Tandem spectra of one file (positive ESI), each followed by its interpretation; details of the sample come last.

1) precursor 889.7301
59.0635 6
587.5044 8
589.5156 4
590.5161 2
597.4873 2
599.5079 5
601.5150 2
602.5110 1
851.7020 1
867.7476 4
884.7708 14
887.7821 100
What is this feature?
Ion formula probably C58H97O6+. A better scan would help confirm this. Some main peaks are unassigned, so the spectrum may be mixed. It comes off at 607 s.

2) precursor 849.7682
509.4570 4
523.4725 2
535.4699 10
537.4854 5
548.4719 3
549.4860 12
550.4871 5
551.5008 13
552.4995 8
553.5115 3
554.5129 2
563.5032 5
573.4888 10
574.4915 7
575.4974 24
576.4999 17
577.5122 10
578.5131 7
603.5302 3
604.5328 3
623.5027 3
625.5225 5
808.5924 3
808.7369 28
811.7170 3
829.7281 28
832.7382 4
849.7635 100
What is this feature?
Ion formula probably C52H101N2O6+. Another ion of the same compound would help confirm this. It comes off at 610 s.
Assigned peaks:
849.7635 = C52H101N2O6+ precursor
832.7382 = C52H98NO6+
808.7369 = C50H98NO6+
623.5027 = C36H67N2O6+
604.5328 = C38H70NO4+
603.5302 = C34H71N2O6+
578.5131 = C36H68NO4+
577.5122 = C32H69N2O6+
576.4999 = C36H66NO4+
575.4974 = C32H67N2O6+
554.5129 = C34H68NO4+
552.4995 = C34H66NO4+
551.5008 = C35H67O4+
537.4854 = C34H65O4+
523.4725 = C33H63O4+
509.4570 = C32H61O4+

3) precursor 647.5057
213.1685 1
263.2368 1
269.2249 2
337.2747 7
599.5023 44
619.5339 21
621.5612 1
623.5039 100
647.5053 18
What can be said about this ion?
Ion formula probably C43H67O4+. It comes off at 594 s.

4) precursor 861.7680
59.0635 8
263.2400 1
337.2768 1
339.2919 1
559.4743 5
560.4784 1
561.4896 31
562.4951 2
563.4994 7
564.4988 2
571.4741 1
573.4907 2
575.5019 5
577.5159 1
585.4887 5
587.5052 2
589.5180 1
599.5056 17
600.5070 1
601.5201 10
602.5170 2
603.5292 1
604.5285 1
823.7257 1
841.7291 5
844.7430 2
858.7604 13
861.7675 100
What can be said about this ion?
Ion formula probably C53H101N2O6+. Another ion of the same compound would help confirm this. It comes off at 604 s.
Assigned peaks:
861.7675 = C53H101N2O6+ precursor
844.7430 = C53H98NO6+
603.5292 = C34H71N2O6+
602.5170 = C38H68NO4+
601.5201 = C39H69O4+
587.5052 = C38H67O4+
573.4907 = C37H65O4+
564.4988 = C35H66NO4+
563.4994 = C31H67N2O6+
561.4896 = C36H65O4+
559.4743 = C36H63O4+

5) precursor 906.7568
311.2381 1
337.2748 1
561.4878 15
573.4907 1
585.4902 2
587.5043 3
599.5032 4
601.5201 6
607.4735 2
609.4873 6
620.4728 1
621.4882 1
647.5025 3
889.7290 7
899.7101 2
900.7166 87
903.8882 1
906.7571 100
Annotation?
Composition C58H100NO6+; not identified further. A better scan would help confirm this. It comes off at 592 s.

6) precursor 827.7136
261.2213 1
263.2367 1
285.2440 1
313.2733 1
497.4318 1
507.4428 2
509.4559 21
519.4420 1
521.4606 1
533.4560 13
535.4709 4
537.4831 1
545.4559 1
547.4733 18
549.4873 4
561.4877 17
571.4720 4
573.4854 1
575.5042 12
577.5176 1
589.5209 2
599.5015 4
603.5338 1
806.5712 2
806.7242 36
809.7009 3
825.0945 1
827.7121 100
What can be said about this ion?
Ion formula probably C53H95O6+. It comes off at 597 s.
Assigned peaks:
827.7121 = C53H95O6+ precursor
809.7009 = C53H93O5+
599.5015 = C39H67O4+
589.5209 = C38H69O4+
575.5042 = C37H67O4+
571.4720 = C37H63O4+
561.4877 = C36H65O4+
549.4873 = C35H65O4+
547.4733 = C35H63O4+
535.4709 = C34H63O4+
533.4560 = C34H61O4+
519.4420 = C33H59O4+
509.4559 = C32H61O4+
507.4428 = C32H59O4+

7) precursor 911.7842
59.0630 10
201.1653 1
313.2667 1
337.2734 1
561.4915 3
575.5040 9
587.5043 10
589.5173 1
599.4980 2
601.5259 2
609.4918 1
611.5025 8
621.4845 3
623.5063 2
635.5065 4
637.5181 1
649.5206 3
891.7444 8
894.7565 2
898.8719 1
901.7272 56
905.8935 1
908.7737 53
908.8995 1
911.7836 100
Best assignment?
Composition C57H103N2O6+; not identified further. Another ion of the same compound would help confirm this. Some main peaks are unassigned, so the spectrum may be mixed. It comes off at 600 s.

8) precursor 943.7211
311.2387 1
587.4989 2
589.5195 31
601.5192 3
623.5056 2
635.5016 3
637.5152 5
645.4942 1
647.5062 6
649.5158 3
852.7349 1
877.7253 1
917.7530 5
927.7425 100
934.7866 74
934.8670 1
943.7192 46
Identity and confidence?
Ion formula probably C59H100KO6+. Another ion of the same compound would help confirm this. Some main peaks are unassigned, so the spectrum may be mixed. It comes off at 608 s.

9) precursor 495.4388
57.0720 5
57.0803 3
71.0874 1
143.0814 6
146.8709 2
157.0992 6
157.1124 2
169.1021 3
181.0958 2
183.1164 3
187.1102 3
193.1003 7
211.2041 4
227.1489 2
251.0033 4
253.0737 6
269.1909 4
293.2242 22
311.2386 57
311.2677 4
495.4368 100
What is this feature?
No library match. No confident formula. Small ions: 169.1021 C13H13+, 143.0814 C6H11N2O2+. It comes off at 604 s.

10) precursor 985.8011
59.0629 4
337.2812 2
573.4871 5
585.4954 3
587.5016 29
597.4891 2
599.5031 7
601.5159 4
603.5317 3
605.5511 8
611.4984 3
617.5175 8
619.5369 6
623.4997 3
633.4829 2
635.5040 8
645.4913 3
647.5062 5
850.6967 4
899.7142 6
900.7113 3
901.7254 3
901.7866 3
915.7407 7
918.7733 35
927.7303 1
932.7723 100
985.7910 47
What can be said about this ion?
Ion formula probably C63H105N2O6+. Another ion of the same compound would help confirm this. It comes off at 596 s.
Assigned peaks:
985.7910 = C63H105N2O6+ precursor
932.7723 = C60H102NO6+
915.7407 = C60H99O6+
899.7142 = C59H95O6+
647.5062 = C43H67O4+
635.5040 = C42H67O4+
605.5511 = C39H73O4+

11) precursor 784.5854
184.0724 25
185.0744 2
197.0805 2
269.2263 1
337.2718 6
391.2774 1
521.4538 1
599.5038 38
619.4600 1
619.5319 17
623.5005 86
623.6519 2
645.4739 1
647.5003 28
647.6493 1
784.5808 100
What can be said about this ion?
Ion formula probably C44H83NO8P+. It comes off at 594 s.
Assigned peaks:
784.5808 = C44H83NO8P+ precursor
619.5319 = C39H71O5+
599.5038 = C39H67O4+
184.0724 = C9H12O4+•

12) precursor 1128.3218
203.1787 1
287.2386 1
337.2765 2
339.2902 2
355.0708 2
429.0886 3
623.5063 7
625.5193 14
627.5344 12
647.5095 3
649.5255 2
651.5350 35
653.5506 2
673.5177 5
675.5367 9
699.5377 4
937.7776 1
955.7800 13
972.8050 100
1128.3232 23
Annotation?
Reads as siloxane background ion. A better scan would help confirm this. It comes off at 606 s.

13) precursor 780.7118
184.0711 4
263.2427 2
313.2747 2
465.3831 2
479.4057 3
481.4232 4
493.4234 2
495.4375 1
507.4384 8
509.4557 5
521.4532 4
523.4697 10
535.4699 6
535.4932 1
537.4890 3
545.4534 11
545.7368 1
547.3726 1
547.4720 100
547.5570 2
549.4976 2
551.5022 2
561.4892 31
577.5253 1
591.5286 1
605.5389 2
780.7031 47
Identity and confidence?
Composition C48H94NO6+; not identified further. Some main peaks are unassigned, so the spectrum may be mixed. It comes off at 597 s.

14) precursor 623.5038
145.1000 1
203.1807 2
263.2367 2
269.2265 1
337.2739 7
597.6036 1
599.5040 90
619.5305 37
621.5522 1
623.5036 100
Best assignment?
Reads as inorganic or metal-containing ion. It comes off at 594 s.

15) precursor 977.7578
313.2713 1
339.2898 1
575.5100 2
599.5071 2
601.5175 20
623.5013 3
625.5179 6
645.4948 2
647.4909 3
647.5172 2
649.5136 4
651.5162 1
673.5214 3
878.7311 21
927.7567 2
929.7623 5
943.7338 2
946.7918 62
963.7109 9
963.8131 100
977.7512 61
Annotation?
Ion formula probably C63H102NaO6+. Another ion of the same compound would help confirm this. Some main peaks are unassigned, so the spectrum may be mixed. It comes off at 608 s.

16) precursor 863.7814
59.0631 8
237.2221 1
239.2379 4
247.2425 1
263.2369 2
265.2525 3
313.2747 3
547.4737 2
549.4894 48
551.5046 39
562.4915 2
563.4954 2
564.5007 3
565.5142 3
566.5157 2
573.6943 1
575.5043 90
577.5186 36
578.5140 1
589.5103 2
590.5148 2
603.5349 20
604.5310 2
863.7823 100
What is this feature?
Ion formula probably C53H103N2O6+. Another ion of the same compound would help confirm this. It comes off at 617 s.
Assigned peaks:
863.7823 = C53H103N2O6+ precursor
603.5349 = C39H71O4+
575.5043 = C37H67O4+
551.5046 = C35H67O4+
549.4894 = C35H65O4+
239.2379 = C16H31O+

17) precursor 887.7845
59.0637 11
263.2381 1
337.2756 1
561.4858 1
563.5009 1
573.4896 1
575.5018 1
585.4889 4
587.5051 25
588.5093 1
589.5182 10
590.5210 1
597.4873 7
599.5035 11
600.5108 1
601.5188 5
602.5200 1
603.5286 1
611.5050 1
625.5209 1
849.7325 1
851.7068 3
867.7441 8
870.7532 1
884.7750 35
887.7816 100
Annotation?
Composition C55H103N2O6+; not identified further. Another ion of the same compound would help confirm this. It comes off at 607 s.
Assigned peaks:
887.7816 = C55H103N2O6+ precursor
597.4873 = C34H65N2O6+
587.5051 = C38H67O4+
585.4889 = C38H65O4+

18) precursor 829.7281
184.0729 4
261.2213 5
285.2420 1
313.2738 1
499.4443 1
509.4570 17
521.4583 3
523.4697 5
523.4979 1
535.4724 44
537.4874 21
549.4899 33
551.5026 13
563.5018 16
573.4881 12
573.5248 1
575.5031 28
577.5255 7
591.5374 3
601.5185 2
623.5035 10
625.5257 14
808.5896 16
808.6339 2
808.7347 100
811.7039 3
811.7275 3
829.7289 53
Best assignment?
Ion formula probably C53H97O6+. It comes off at 610 s.
Assigned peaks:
829.7289 = C53H97O6+ precursor
575.5031 = C37H67O4+
573.4881 = C37H65O4+
563.5018 = C36H67O4+
551.5026 = C35H67O4+
549.4899 = C35H65O4+
537.4874 = C34H65O4+
535.4724 = C34H63O4+
523.4697 = C33H63O4+
509.4570 = C32H61O4+
261.2213 = C18H29O+

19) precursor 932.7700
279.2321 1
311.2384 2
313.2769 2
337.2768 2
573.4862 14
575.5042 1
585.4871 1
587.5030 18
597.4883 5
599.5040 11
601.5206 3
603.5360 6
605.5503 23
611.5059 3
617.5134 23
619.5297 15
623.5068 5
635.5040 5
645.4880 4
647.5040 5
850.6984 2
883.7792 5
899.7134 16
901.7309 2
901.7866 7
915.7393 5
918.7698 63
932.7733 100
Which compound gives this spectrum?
Ion formula probably C60H102NO6+. It comes off at 596 s.
Assigned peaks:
932.7733 = C60H102NO6+ precursor
915.7393 = C60H99O6+
647.5040 = C43H67O4+
645.4880 = C43H65O4+
635.5040 = C42H67O4+
623.5068 = C41H67O4+
619.5297 = C39H71O5+
617.5134 = C39H69O5+
611.5059 = C40H67O4+
605.5503 = C39H73O4+
603.5360 = C39H71O4+
601.5206 = C39H69O4+
599.5040 = C39H67O4+
597.4883 = C39H65O4+
587.5030 = C38H67O4+
573.4862 = C37H65O4+

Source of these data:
Sample origin: Rattus norvegicus
Preparation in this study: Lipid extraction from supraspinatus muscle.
Health: rotator cuff tear
Time: 30 days after surgery
Material: supraspinatus muscle
Setting: right shoulder
Project: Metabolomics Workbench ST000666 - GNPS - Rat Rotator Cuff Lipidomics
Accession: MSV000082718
